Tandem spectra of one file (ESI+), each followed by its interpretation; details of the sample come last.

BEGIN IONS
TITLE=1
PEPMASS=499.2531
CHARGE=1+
70.0654 30 C4H8N+
72.0810 17 C4H10N+
86.0965 46 C5H12N+
116.0704 8 C5H10NO2+
120.0807 37 C8H10N+
136.0758 10 C8H10NO+
145.0284 8 C9H5O2+
155.0815 6 C7H11N2O2+
159.0916 5 C10H11N2+
177.0545 36 C10H9O3+
178.0579 4
188.0681 18 C9H11NNaO2+
209.1266 5 C9H18N2NaO2+
211.1052 13 C8H16N2NaO3+
215.1378 5
229.1548 12
234.1124 20 C13H16NO3+
235.1155 4
255.1290 4 C7H19N4O6+
312.1674 7 C16H23N3NaO2+
322.2119 14
356.1937 4 C18H27N3NaO3+
358.1737 29
359.1772 4
402.2003 16
455.2260 31
456.2303 8
499.2522 100 C24H36N4NaO6+ precursor
END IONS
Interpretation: Likely formula C24H36N4O6 ([M+Na]+, ion C24H36N4NaO6+). This scan alone may not settle the call. (p = 0.85). RT 153 s.
Possible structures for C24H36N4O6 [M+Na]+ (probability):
  0.08 CCC(C)C(N)C(=O)NC(C(=O)NC(Cc1ccccc1)C(=O)N1CCCC1C(=O)O)C(C)O (in silico)
  0.03 CCC(C)C(NC(=O)C(N)C(C)O)C(=O)NC(Cc1ccccc1)C(=O)N1CCCC1C(=O)O (in silico)
  0.89 other

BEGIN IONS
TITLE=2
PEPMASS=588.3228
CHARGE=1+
70.0654 73 C4H8N+
72.0811 22 C4H10N+
84.0446 6 C4H6NO+
86.0965 100 C5H12N+
87.0998 6
102.0548 6 C4H8NO2+
116.0706 11 C5H10NO2+
120.0806 18 C8H10N+
130.0652 15 C9H8N+
132.1018 12 C6H14NO2+
136.0758 8 C8H10NO+
155.0818 9 C7H11N2O2+
157.1335 15 C8H17N2O+
159.0916 25 C10H11N2+
170.0600 23 C11H8NO+
185.1281 7 C9H17N2O2+
187.1078 6 C8H15N2O3+
201.1231 22 C9H17N2O3+
213.1234 5 C10H17N2O3+
215.1389 11 C10H19N2O3+
228.1341 8 C10H18N3O3+
229.1181 16 C10H17N2O4+
229.1536 8 C11H21N2O3+
270.1072 8 C11H16N3O5+
286.1385 9 C12H20N3O5+
296.1388 5 C17H18N3O2+
357.1746 9
401.2019 5 C17H29N4O7+
END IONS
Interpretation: Likely formula C26H45N5O10 ([M+H]+, ion C26H46N5O10+). This scan alone may not settle the call. (p = 0.86). RT 154 s.

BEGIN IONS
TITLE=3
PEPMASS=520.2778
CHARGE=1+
70.0655 19 C4H8N+
72.0811 9 C4H10N+
86.0965 100 C5H12N+
87.0996 6
104.0529 4 C4H10NS+
116.0706 18 C5H10NO2+
120.0807 20 C8H10N+
130.0651 12 C9H8N+
132.0809 5 C9H10N+
144.0811 4 C10H10N+
150.0582 13 C5H12NO2S+
159.0916 23 C10H11N2+
170.0598 8
171.1126 8 C8H15N2O2+
173.1285 46 C8H17N2O2+
174.1324 4
199.1802 5 C11H23N2O+
201.1233 32 C9H17N2O3+
206.1174 8 C12H16NO2+
207.0800 11
211.1446 7 C11H19N2O2+
214.0972 15
229.1544 4
239.1386 6 C12H19N2O3+
263.1382 8 C14H19N2O3+
317.1137 5 C8H21N4O7S+
320.1630 11 C13H26N3O4S+
345.1708 5
END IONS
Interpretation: Likely formula C22H41N5O7S ([M+H]+, ion C22H42N5O7S+). (p = 0.89). RT 150 s.

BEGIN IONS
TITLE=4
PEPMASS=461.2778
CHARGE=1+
56.0500 11 C3H6N+
70.0654 65 C4H8N+
72.0810 100 C4H10N+
74.0604 10 C3H8NO+
84.0807 12 C5H10N+
86.0965 84 C5H12N+
101.0709 8 C4H9N2O+
104.0528 29 C4H10NS+
110.0713 8 C5H8N3+
116.0706 44 C5H10NO2+
120.0806 56 C8H10N+
129.1022 26 C6H13N2O+
132.1017 9 C6H14NO2+
136.0757 12 C8H10NO+
159.0917 14 C10H11N2+
169.1333 9 C9H17N2O+
171.1492 13 C9H19N2O+
199.1438 9 C10H19N2O2+
201.1234 17 C9H17N2O3+
203.1214 10 C9H19N2OS+
215.1389 23 C10H19N2O3+
219.1493 35 C13H19N2O+
221.1284 24 C12H17N2O2+
231.1162 10
231.1703 8 C11H23N2O3+
245.1298 8 C14H17N2O2+
247.1440 40 C14H19N2O2+
263.1418 14 C11H23N2O3S+
END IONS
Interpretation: Likely formula C21H40N4O5S ([M+H]+, ion C21H41N4O5S+). This scan alone may not settle the call. (p = 0.73). RT 154 s.

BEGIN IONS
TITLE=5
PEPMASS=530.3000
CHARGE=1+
70.0654 84 C4H8N+
72.0811 55 C4H10N+
86.0965 100 C5H12N+
110.0715 8 C5H8N3+
116.0705 21 C5H10NO2+
120.0806 20 C8H10N+
129.1021 7 C6H13N2O+
132.1020 6 C6H14NO2+
141.1022 12 C7H13N2O+
143.1181 12 C7H15N2O+
157.1083 8 C6H13N4O+
159.0914 8 C10H11N2+
169.0971 39 C8H13N2O2+
171.1127 12 C8H15N2O2+
185.1283 6 C9H17N2O2+
201.1234 11 C9H17N2O3+
215.1394 15 C10H19N2O3+
217.1338 20 C13H17N2O+
229.1189 10 C10H17N2O4+
229.1546 12 C11H21N2O3+
245.1284 26 C14H17N2O2+
245.1852 6 C12H25N2O3+
268.1656 14 C13H22N3O3+
286.1379 7 C12H20N3O5+
300.1533 13 C13H22N3O5+
316.1651 28 C17H22N3O3+
387.2395 17 C21H31N4O3+
415.2329 16 C22H31N4O4+
END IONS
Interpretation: Likely formula C27H39N5O6 ([M+H]+, ion C27H40N5O6+). Likely class: Polypeptides. This scan alone may not settle the call. (p = 0.83). RT 152 s.
Possible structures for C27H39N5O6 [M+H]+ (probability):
  0.11 CC(NC(=O)C1CCCN1C(=O)C(N)Cc1ccccc1)C(=O)NC(C(=O)N1CCCC1C(=O)O)C(C)C (in silico)
  0.89 other

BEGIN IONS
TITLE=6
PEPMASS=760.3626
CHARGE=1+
70.0654 29 C4H8N+
72.0811 33 C4H10N+
84.0445 41 C4H6NO+
86.0966 58 C5H12N+
87.0553 7 C3H7N2O+
88.0392 8 C3H6NO2+
101.0710 100 C4H9N2O+
129.0654 7 C5H9N2O2+
130.0652 10 C9H8N+
136.0757 8 C8H10NO+
159.0917 25 C10H11N2+
184.0713 7 C7H10N3O3+
186.0872 9 C7H12N3O3+
202.0816 9 C7H12N3O4+
212.0665 6
215.1387 8 C10H19N2O3+
230.0772 27
244.0929 10
247.1041 11
258.1598 10 C15H20N3O+
286.1546 7 C16H20N3O2+
287.1487 7
323.0985 8
340.1253 8
341.1095 8
358.1358 49
359.1386 7
544.2143 14
END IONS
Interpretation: Likely formula C34H49N9O11 ([M+H]+, ion C34H50N9O11+). Likely class: Polypeptides. This scan alone may not settle the call. (p = 0.84). RT 155 s.
Possible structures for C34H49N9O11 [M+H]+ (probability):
  0.16 CC(C)C(NC(=O)C(NC(=O)C(Cc1c[nH]c2ccccc12)NC(=O)C(CCC(N)=O)NC(=O)C(CC(=O)O)NC(=O)C(N)CC(N)=O)C(C)C)C(=O)O (in silico)
  0.84 other

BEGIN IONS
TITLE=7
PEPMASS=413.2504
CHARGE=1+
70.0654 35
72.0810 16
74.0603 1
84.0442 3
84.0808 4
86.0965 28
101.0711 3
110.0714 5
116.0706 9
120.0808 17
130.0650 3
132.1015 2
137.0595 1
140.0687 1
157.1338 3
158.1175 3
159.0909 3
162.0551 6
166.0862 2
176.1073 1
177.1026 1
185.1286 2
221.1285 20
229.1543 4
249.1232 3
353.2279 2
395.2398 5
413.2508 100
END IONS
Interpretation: Neutral losses: H2O to 395.2398. By mass alone: 159.0909 C10H11N2+, 157.1338 C8H17N2O+, 130.0650 C9H8N+, 120.0808 C8H10N+, 116.0706 C5H10NO2+, 101.0711 C4H9N2O+, 86.0965 C5H12N+, 84.0808 C5H10N+, 84.0442 C4H6NO+, 72.0810 C4H10N+, 70.0654 C4H8N+. Formula candidates: C18H33N6O5+ 0.31. RT 154 s.

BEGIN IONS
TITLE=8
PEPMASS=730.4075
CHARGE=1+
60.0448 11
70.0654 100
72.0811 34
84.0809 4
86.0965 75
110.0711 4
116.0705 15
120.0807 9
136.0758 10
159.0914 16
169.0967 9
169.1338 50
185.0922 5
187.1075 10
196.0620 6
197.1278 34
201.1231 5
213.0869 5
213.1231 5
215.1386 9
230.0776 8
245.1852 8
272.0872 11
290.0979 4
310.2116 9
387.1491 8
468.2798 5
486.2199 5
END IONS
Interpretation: By mass alone: 169.1338 C9H17N2O+, 159.0914 C10H11N2+, 120.0807 C8H10N+, 116.0705 C5H10NO2+, 86.0965 C5H12N+, 72.0811 C4H10N+, 70.0654 C4H8N+, 60.0448 C2H6NO+. RT 154 s.

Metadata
Source: Mus musculus
MS platform: Q Exactive
Preparation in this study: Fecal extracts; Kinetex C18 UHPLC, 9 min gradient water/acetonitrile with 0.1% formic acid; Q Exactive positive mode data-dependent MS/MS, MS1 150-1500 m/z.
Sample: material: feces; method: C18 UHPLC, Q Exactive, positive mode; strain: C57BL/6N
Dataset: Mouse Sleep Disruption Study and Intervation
Tags: Sleep Disruption
MassIVE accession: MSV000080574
